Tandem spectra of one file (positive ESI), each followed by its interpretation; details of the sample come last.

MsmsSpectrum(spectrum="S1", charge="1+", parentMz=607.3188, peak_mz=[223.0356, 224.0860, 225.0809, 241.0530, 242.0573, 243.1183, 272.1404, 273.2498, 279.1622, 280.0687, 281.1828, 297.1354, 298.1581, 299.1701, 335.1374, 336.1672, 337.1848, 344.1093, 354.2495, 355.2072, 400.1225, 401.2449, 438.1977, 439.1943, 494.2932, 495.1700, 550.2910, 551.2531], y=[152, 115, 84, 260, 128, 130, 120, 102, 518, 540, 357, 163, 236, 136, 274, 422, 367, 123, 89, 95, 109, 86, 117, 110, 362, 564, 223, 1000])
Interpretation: Best ion formula, uncertain: C33H51O6P2+. What was isolated is the M+2 isotope of that ion. RT = 3426 s

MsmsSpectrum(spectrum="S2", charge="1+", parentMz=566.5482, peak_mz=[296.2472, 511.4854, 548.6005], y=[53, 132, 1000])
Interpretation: Best ion formula, uncertain: C36H72NO3+. RT = 3494 s

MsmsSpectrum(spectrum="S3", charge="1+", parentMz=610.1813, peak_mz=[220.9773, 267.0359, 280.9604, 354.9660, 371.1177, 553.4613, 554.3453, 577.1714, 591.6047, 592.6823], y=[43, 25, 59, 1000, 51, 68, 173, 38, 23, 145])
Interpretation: Likely siloxane background ion. A better scan would help confirm this. RT = 3497 s

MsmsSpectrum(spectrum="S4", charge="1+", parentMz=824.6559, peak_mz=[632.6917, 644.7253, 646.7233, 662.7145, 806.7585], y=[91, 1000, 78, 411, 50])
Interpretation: Best ion formula, uncertain: C48H90NO9+. Another ion of the same compound would help confirm this. Much of the strong signal is not assigned to this ion. RT = 3476 s

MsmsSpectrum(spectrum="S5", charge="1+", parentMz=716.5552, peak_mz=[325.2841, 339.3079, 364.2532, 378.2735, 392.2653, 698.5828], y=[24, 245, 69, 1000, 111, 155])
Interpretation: The ion is C40H79NO7P+. A better scan would help confirm this. RT = 3507 s

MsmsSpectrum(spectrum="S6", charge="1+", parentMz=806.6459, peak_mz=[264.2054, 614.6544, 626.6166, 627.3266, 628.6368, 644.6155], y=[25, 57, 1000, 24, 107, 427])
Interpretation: The ion is C48H88NO8+. A better scan would help confirm this. RT = 3478 s

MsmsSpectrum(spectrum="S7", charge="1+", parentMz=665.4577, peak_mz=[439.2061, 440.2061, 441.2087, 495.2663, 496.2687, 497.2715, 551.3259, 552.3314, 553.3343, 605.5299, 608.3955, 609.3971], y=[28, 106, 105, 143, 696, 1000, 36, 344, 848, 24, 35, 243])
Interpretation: Best ion formula, uncertain: C42H64O4P+. What was isolated is the M+2 isotope of that ion. RT = 3490 s

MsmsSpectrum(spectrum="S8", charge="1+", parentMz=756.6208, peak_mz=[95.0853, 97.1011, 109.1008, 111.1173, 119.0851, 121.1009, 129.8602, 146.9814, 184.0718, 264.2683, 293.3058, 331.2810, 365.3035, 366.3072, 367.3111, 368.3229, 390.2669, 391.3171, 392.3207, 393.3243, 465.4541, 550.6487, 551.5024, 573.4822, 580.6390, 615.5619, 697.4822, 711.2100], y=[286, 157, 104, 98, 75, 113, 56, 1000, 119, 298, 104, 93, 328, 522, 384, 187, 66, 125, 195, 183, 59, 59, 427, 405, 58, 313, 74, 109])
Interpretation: By mass alone: 121.1009 C9H13+, 119.0851 C9H11+, 111.1173 C8H15+, 109.1008 C8H13+, 97.1011 C7H13+, 95.0853 C7H11+. No confident formula. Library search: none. RT = 3484 s

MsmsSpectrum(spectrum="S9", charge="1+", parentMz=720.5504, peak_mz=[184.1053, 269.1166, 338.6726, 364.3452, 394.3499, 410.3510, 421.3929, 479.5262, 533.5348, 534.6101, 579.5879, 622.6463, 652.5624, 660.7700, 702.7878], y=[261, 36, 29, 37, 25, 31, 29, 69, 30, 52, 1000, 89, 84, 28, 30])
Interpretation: Best ion formula, uncertain: C39H79NO8P+. RT = 3458 s

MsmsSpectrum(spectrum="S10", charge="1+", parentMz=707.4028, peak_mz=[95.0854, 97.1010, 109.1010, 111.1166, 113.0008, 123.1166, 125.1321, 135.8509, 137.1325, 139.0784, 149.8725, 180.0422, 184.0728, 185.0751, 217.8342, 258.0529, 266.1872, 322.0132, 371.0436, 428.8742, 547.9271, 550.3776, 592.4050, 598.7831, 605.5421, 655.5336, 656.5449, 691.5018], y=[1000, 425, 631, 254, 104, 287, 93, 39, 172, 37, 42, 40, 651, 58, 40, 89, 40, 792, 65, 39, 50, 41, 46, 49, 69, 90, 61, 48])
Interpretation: By mass alone: 137.1325 C10H17+, 125.1321 C9H17+, 123.1166 C9H15+, 111.1166 C8H15+, 109.1010 C8H13+, 97.1010 C7H13+, 95.0854 C7H11+. No confident formula. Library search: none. RT = 3470 s

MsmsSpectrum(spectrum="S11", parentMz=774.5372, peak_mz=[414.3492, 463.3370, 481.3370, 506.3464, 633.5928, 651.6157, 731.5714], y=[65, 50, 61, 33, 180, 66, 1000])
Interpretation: Best ion formula, uncertain: C43H78NNaO7P+. A better scan would help confirm this. RT = 3457 s

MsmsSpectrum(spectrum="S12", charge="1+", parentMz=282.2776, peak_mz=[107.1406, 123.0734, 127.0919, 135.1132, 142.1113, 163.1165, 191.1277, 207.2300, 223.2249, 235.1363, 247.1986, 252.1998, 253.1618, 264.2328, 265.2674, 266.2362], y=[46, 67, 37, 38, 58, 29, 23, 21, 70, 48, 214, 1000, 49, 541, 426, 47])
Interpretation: Best ion formula, uncertain: C18H36NO+. Much of the strong signal is not assigned to this ion. RT = 3510 s

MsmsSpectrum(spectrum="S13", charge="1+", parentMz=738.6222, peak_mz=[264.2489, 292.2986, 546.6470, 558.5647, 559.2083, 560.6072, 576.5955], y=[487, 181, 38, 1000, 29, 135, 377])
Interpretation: The ion is C44H84NO7+. A better scan would help confirm this. RT = 3489 s

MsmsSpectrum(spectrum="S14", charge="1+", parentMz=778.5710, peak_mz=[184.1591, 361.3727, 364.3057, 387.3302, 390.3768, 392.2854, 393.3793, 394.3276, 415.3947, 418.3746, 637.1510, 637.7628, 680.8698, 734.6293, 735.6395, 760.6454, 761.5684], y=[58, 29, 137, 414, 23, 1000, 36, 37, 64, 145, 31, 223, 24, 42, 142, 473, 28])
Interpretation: Best ion formula, uncertain: C45H81NO7P+. RT = 3472 s

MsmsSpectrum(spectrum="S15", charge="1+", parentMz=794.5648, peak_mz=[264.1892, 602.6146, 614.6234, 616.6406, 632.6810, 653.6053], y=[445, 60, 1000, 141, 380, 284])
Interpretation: Best ion formula, uncertain: C45H81NO8P+. A better scan would help confirm this. RT = 3439 s

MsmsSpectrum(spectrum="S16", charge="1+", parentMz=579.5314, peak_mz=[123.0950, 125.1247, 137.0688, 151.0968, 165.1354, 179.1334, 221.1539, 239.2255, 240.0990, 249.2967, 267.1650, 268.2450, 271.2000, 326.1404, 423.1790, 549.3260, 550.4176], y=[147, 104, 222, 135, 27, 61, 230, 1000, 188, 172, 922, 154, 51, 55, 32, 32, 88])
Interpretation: The ion is C37H71O4+. A better scan would help confirm this. RT = 3465 s

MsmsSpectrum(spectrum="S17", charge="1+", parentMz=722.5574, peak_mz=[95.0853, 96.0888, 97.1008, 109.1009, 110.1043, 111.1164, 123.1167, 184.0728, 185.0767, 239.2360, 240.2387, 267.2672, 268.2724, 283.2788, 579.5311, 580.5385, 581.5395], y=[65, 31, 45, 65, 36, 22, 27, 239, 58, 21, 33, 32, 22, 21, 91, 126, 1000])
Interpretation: Losses from the precursor: C2H8NO4P to 581.5395. By mass alone: 109.1009 C8H13+, 95.0853 C7H11+. No confident formula. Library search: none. RT = 3465 s

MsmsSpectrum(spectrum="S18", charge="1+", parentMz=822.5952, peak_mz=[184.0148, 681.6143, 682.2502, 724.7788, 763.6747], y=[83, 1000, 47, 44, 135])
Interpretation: Best ion formula, uncertain: C47H85NO8P+. A better scan would help confirm this. RT = 3514 s.
Peaks:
681.6143 C46H81O3+
184.0148 C7H7NO3P+

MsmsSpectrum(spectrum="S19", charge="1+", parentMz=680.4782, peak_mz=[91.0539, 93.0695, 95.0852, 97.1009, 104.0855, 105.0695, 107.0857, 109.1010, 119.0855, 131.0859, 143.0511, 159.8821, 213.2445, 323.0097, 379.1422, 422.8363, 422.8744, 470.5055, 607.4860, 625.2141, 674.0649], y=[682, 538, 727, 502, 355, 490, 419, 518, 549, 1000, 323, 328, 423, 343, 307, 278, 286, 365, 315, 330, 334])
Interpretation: Best ion formula, uncertain: C42H67NO4P+. Another ion of the same compound would help confirm this. RT = 3488 s.
Peaks:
131.0859 C10H11+
119.0855 C9H11+
109.1010 C8H13+
107.0857 C8H11+
105.0695 C8H9+
97.1009 C7H13+
95.0852 C7H11+
93.0695 C7H9+
91.0539 C7H7+

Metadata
Source: Mus musculus
Instrument: LTQ Orbitrap Velos
Preparation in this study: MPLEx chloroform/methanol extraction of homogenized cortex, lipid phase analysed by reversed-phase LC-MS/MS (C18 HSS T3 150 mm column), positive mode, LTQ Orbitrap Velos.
Run details: time: 4 days; treatment: wild-type West Nile virus; method: LC-MS/MS lipidomics, positive mode, C18 150 mm; material: brain cortex; extract: MPLEx chloroform/methanol, lipid phase; strain: C57BL/6J
Project: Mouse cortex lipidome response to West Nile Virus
